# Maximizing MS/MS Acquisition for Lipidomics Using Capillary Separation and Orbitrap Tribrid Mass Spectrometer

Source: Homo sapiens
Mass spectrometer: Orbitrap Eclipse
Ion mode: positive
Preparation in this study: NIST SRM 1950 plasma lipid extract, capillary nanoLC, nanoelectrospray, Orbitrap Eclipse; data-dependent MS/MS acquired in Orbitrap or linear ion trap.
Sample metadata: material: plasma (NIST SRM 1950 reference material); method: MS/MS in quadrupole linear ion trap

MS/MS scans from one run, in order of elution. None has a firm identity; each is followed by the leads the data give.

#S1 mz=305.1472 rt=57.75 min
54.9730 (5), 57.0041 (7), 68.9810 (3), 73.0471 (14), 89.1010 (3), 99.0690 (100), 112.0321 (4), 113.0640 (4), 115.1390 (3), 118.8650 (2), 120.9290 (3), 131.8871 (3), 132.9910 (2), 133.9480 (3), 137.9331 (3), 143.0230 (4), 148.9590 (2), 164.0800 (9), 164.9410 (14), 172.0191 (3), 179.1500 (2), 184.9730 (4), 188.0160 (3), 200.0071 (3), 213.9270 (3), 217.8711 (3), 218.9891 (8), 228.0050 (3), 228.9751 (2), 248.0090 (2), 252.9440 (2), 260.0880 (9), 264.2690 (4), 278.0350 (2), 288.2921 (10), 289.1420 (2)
Best ion formula, uncertain: C14H22N2NaO4+. This scan alone may not settle the call.

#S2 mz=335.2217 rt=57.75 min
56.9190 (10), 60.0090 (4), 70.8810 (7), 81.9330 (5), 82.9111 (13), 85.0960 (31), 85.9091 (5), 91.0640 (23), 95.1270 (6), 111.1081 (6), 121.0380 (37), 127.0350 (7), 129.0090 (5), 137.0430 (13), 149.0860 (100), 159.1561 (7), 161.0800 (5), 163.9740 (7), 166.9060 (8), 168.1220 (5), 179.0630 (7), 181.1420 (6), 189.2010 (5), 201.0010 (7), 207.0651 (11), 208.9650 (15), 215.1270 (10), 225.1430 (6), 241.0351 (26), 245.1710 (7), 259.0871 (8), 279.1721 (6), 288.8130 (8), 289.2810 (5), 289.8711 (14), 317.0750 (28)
Best ion formula, uncertain: C20H31O4+.

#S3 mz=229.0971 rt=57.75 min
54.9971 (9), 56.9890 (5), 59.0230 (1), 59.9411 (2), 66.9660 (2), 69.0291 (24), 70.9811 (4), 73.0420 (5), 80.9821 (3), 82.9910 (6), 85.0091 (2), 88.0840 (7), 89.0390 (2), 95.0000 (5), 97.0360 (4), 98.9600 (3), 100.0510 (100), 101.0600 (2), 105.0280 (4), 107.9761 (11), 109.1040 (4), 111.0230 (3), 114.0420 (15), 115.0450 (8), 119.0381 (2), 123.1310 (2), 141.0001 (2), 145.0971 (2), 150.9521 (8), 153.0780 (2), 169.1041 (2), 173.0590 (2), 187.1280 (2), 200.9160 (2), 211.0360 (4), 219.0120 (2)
Tentative formulas, best first: C13H13N2O2+ (score 0.35, explains 31%).

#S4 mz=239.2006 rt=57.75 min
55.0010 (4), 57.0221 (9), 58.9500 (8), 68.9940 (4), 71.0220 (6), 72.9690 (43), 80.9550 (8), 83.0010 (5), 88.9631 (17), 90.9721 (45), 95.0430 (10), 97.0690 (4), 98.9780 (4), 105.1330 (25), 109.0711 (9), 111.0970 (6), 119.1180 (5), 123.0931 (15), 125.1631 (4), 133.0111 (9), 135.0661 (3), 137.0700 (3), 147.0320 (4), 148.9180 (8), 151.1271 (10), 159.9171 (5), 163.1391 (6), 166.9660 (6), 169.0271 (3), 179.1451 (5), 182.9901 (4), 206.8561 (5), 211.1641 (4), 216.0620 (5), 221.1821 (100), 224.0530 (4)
Best ion formula, uncertain: C15H27O2+. Much of the strong signal is not assigned to this ion.

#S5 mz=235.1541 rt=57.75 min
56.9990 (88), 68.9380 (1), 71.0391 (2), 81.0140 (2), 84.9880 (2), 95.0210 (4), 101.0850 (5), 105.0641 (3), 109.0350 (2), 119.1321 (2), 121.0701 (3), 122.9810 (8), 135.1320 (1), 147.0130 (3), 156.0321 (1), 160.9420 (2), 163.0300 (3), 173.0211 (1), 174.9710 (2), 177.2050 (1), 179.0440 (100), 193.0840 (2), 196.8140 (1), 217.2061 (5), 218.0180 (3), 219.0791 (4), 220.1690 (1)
The ion is C11H23O5+. This scan alone may not settle the call.

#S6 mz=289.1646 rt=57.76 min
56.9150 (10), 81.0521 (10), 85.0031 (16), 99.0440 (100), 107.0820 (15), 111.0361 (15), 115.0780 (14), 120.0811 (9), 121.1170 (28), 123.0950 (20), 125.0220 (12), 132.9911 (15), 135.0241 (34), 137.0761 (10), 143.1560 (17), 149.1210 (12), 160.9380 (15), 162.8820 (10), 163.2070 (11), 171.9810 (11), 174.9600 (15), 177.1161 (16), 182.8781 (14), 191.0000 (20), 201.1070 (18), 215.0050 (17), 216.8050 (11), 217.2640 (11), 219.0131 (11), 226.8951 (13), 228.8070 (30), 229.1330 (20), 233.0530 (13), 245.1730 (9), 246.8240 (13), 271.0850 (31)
Best ion formula, uncertain: C14H25O6+. Much of the strong signal is not assigned to this ion.

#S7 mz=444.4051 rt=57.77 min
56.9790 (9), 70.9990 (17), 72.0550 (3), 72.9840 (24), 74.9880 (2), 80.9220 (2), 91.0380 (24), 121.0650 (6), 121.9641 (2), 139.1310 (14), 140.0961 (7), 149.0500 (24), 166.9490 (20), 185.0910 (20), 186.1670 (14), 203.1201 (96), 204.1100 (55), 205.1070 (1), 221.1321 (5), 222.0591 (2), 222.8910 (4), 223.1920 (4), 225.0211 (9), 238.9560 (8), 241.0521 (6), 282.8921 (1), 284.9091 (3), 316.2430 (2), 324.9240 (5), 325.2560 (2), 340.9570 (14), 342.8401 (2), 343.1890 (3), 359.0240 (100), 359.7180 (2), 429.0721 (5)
Best ion formula, uncertain: C26H54NO4+. Much of the strong signal is not assigned to this ion.

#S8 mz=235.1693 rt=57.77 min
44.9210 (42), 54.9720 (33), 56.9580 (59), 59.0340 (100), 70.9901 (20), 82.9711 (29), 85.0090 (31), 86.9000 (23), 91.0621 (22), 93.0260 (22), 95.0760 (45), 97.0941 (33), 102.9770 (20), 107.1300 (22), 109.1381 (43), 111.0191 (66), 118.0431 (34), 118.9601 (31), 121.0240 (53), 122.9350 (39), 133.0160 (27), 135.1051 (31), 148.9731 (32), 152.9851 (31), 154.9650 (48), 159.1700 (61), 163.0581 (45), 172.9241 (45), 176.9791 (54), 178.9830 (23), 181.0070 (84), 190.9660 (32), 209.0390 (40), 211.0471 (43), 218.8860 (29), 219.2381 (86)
Best ion formula, uncertain: C15H23O2+. Much of the strong signal is not assigned to this ion.

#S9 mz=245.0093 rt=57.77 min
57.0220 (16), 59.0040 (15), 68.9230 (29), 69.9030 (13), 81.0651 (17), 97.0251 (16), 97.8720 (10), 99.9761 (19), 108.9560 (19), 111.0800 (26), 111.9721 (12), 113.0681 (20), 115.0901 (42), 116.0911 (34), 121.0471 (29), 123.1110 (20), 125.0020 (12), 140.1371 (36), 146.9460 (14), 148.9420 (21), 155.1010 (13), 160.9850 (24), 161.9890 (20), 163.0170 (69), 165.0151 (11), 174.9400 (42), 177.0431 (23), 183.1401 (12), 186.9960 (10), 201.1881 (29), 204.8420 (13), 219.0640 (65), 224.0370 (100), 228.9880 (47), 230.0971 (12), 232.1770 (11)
No confident match or formula.

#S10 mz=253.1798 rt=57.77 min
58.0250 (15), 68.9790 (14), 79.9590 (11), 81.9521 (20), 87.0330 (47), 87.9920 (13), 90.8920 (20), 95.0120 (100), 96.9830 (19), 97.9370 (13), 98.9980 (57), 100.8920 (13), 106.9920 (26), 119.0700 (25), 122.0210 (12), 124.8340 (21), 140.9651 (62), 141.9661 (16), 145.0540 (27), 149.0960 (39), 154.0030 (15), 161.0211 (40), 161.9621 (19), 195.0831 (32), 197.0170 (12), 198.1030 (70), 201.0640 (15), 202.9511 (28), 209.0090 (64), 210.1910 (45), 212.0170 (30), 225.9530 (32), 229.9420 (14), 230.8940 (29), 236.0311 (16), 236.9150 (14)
Best ion formula, uncertain: C15H25O3+. Much of the strong signal is not assigned to this ion.

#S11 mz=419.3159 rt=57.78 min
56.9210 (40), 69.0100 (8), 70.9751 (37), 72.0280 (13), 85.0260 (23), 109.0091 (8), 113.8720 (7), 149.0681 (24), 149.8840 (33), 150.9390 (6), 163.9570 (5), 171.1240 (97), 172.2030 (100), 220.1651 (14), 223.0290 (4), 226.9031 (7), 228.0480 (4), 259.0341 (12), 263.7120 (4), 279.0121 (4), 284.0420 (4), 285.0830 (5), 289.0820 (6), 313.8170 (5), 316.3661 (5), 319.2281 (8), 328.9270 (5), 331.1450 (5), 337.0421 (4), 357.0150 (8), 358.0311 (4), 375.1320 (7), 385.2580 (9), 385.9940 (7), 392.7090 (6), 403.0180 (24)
Best ion formula, uncertain: C26H43O4+. This scan alone may not settle the call. Much of the strong signal is not assigned to this ion.

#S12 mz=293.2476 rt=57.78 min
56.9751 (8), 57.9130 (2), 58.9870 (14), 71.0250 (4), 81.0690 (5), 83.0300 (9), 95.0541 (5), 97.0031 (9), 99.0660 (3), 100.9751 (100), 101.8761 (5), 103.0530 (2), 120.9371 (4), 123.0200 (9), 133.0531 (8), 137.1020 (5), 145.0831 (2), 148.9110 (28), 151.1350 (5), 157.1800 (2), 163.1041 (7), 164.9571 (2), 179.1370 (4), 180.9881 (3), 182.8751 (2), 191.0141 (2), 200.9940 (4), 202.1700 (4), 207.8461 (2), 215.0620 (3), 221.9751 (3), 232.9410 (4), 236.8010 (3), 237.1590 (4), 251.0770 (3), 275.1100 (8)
Best ion formula, uncertain: C19H33O2+. Much of the strong signal is not assigned to this ion.

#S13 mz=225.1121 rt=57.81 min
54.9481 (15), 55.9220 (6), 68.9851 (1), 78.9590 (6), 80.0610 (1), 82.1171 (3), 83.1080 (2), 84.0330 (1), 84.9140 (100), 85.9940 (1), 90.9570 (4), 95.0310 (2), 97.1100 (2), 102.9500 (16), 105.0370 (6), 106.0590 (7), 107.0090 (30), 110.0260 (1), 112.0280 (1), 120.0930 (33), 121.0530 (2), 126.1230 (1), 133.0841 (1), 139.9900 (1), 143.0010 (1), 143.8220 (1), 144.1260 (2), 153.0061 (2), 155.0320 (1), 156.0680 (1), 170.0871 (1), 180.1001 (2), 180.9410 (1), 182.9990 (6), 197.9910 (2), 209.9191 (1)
The ion is C12H17O4+. This scan alone may not settle the call. Much of the strong signal is not assigned to this ion.

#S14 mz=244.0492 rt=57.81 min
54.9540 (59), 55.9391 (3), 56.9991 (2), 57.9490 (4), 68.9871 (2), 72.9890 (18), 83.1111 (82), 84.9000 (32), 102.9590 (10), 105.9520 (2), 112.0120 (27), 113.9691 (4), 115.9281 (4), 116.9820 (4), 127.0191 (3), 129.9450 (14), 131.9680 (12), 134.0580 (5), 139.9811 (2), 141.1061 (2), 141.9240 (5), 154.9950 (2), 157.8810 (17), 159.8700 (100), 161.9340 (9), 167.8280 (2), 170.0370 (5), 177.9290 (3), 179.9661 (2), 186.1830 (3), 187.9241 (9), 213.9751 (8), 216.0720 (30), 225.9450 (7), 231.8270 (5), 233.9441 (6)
Likely inorganic or metal-containing ion.

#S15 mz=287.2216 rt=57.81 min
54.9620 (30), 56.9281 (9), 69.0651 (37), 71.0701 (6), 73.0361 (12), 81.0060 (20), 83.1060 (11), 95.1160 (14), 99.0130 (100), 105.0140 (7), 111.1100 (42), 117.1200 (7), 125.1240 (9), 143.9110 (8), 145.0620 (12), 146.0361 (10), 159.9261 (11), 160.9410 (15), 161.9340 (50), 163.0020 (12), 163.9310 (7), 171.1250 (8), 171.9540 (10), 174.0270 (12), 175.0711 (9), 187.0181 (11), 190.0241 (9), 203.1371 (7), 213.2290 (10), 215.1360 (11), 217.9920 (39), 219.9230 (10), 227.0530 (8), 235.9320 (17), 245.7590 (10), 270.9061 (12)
Best ion formula, uncertain: C16H31O4+. Much of the strong signal is not assigned to this ion.
